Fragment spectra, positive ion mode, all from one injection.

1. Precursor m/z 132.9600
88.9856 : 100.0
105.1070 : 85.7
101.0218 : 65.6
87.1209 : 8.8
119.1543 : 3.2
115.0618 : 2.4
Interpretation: Likely inorganic or metal-containing ion. This scan alone may not settle the call. Eluted at 641 s.

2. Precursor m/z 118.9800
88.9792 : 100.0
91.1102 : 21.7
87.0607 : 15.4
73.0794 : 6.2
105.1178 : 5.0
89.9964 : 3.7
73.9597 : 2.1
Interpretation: Likely inorganic or metal-containing ion. This scan alone may not settle the call. Eluted at 644 s.

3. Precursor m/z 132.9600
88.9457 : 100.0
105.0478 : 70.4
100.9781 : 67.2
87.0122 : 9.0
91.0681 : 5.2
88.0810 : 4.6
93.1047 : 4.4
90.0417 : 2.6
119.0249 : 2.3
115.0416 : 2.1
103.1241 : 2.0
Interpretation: Likely inorganic or metal-containing ion. This scan alone may not settle the call. Eluted at 644 s.

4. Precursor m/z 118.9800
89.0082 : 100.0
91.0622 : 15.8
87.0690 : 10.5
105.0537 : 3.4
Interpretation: Likely inorganic or metal-containing ion. This scan alone may not settle the call. Eluted at 643 s.

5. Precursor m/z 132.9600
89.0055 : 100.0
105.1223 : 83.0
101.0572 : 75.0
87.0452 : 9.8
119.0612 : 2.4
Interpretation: Likely inorganic or metal-containing ion. This scan alone may not settle the call. Eluted at 638 s.

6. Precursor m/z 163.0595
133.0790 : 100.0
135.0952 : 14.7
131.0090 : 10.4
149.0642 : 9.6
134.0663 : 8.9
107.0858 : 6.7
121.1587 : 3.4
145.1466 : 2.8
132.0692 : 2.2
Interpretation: Tentative composition C6H11O5+. This scan alone may not settle the call. Much of the strong signal is not assigned to this ion. Eluted at 643 s.

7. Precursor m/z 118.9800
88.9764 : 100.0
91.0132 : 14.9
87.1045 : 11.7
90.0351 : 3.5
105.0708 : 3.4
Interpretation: Likely inorganic or metal-containing ion. This scan alone may not settle the call. Eluted at 635 s.

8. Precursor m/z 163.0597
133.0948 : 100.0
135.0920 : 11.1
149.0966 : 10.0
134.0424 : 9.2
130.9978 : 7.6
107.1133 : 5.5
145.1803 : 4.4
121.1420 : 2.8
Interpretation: Tentative composition C6H11O5+. This scan alone may not settle the call. Much of the strong signal is not assigned to this ion. Eluted at 638 s.

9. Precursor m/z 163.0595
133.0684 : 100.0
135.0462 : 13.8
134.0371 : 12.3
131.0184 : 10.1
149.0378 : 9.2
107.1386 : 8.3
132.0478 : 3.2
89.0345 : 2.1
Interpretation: Tentative composition C6H11O5+. This scan alone may not settle the call. Much of the strong signal is not assigned to this ion. Eluted at 637 s.

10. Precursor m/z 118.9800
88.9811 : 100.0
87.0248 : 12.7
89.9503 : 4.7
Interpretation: Likely inorganic or metal-containing ion. This scan alone may not settle the call. Eluted at 636 s.

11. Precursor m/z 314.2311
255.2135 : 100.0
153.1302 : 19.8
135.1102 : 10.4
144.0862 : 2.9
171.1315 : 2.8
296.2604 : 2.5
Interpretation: Tentative composition C17H32NO4+. This scan alone may not settle the call. Much of the strong signal is not assigned to this ion. Eluted at 642 s.

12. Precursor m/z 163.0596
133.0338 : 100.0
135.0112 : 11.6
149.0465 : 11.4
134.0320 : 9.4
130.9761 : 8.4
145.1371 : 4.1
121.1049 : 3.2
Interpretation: Tentative composition C6H11O5+. This scan alone may not settle the call. Much of the strong signal is not assigned to this ion. Eluted at 635 s.

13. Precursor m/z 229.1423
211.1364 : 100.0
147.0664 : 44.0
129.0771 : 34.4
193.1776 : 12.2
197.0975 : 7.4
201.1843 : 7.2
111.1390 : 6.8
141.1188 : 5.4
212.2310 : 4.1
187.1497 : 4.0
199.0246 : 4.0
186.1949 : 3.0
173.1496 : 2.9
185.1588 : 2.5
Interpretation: Tentative composition C12H21O4+. This scan alone may not settle the call. Much of the strong signal is not assigned to this ion. Eluted at 643 s.

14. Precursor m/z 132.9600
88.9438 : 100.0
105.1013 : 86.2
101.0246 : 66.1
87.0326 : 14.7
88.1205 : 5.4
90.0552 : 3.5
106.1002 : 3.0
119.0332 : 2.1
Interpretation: Likely inorganic or metal-containing ion. This scan alone may not settle the call. Eluted at 637 s.

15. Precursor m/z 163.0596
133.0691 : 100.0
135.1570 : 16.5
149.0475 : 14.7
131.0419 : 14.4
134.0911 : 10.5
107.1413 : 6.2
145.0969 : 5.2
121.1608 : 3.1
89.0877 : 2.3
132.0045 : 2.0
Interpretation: Tentative composition C6H11O5+. This scan alone may not settle the call. Much of the strong signal is not assigned to this ion. Eluted at 641 s.

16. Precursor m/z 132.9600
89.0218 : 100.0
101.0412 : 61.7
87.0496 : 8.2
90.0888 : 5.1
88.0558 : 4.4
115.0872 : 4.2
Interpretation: Likely inorganic or metal-containing ion. This scan alone may not settle the call. Eluted at 636 s.

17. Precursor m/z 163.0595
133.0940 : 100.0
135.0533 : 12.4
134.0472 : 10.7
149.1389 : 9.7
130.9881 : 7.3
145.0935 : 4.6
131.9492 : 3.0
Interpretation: Tentative composition C6H11O5+. This scan alone may not settle the call. Much of the strong signal is not assigned to this ion. Eluted at 636 s.

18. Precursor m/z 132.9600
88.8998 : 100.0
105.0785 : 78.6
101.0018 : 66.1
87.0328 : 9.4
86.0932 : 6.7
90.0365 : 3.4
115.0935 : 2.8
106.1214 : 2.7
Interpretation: Likely inorganic or metal-containing ion. This scan alone may not settle the call. Eluted at 643 s.

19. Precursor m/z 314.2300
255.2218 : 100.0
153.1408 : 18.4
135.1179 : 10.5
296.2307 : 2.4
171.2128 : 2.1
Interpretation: Tentative composition C17H32NO4+. This scan alone may not settle the call. Eluted at 644 s.
Peak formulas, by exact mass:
  135.1179 C10H15+ (C7H17NO4 lost)

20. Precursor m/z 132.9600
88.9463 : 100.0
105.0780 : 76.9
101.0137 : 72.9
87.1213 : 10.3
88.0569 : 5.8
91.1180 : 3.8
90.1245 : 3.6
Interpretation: Likely inorganic or metal-containing ion. This scan alone may not settle the call. Eluted at 639 s.

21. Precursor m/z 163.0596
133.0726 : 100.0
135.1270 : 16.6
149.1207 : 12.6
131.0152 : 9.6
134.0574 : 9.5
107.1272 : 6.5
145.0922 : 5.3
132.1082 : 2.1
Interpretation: Tentative composition C6H11O5+. This scan alone may not settle the call. Much of the strong signal is not assigned to this ion. Eluted at 639 s.

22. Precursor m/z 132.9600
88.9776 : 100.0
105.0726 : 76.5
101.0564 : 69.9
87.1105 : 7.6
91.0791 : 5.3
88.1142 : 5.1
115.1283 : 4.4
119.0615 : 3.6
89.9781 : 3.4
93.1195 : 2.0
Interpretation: Likely inorganic or metal-containing ion. This scan alone may not settle the call. Eluted at 642 s.

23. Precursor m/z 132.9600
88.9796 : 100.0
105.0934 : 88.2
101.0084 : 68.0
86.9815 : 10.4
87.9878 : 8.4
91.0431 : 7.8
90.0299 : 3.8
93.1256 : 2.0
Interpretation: Likely inorganic or metal-containing ion. This scan alone may not settle the call. Eluted at 640 s.

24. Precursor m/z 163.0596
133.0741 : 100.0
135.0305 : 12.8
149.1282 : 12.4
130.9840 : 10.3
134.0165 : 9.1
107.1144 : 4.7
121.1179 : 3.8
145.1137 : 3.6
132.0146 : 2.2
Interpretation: Tentative composition C6H11O5+. This scan alone may not settle the call. Much of the strong signal is not assigned to this ion. Eluted at 642 s.

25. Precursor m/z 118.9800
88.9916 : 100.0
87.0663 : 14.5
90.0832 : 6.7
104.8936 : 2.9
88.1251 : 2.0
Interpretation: Likely inorganic or metal-containing ion. This scan alone may not settle the call. Eluted at 639 s.

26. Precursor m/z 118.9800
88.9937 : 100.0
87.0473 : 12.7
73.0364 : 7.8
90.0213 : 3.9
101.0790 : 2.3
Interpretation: Likely inorganic or metal-containing ion. This scan alone may not settle the call. Eluted at 642 s.

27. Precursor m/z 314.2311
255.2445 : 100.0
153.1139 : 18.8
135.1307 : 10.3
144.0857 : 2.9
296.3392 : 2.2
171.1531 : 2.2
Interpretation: Tentative composition C17H32NO4+. This scan alone may not settle the call. Much of the strong signal is not assigned to this ion. Eluted at 640 s.

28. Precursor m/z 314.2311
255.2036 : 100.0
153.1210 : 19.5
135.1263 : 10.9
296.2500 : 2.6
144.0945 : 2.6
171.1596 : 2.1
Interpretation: Tentative composition C17H32NO4+. This scan alone may not settle the call. Much of the strong signal is not assigned to this ion. Eluted at 643 s.

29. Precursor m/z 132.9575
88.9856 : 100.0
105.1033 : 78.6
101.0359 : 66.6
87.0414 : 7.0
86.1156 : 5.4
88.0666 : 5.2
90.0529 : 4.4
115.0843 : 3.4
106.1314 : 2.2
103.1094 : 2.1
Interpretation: Likely inorganic or metal-containing ion. This scan alone may not settle the call. Eluted at 639 s.

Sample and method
MS platform: LTQ Orbitrap Velos (Thermo Scientific)
Study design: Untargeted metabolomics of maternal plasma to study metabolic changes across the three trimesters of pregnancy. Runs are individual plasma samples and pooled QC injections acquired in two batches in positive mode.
Run type: pooled QC
Title: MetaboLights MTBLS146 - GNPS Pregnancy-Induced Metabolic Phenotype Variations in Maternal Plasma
